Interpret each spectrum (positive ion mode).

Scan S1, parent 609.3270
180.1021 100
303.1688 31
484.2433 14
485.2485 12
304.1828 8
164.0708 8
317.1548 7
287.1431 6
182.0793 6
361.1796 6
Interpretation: Likely formula C33H44N4O7 ([M+H]+, ion C33H45N4O7+). Likely class: Tetrapyrroles and derivatives. Confidence 0.85. tR 4.6 min.
Peaks:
317.1548 = C22H21O2+
287.1431 = C21H19O+
180.1021 = C10H14NO2+
164.0708 = C9H10NO2+
Possible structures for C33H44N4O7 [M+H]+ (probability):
CCC1=C(C)C(Cc2[nH]c(Cc3[nH]c(CC4NC(=O)C(C)=C4CCO)c(C)c3CCC(=O)O)c(CCC(=O)O)c2C)NC1=O 0.30
CC=C1C(=O)NC(Cc2[nH]c(Cc3[nH]c(=CC4NC(=O)C(C)C4CC)c(=CO)c3CCC(=O)O)c(CCC(=O)O)c2C)C1C 0.04
CCC1C(=O)NC(Cc2[nH]c(Cc3[nH]c(C=C4NC(=O)C(C)C4CC)c(C)c3CCC(=O)O)c(CCC(=O)O)c2C)C1=CO 0.04
something else 0.62

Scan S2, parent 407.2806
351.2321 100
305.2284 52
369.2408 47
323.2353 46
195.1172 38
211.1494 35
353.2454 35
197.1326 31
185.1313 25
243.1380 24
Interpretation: The ion is C24H39O5+. A better scan would help confirm this. tR 4.6 min.

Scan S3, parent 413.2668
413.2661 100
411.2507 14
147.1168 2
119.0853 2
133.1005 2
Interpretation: The ion is C24H38NaO4+. A better scan would help confirm this. tR 5.5 min.

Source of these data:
Organism or sample type: Acinonyx jubatus
MS platform: maXis
Sample: method: C18 UHPLC, maXis Q-TOF, positive mode; treatment: diet transition phase 2; extract: 50% methanol; material: feces
Study: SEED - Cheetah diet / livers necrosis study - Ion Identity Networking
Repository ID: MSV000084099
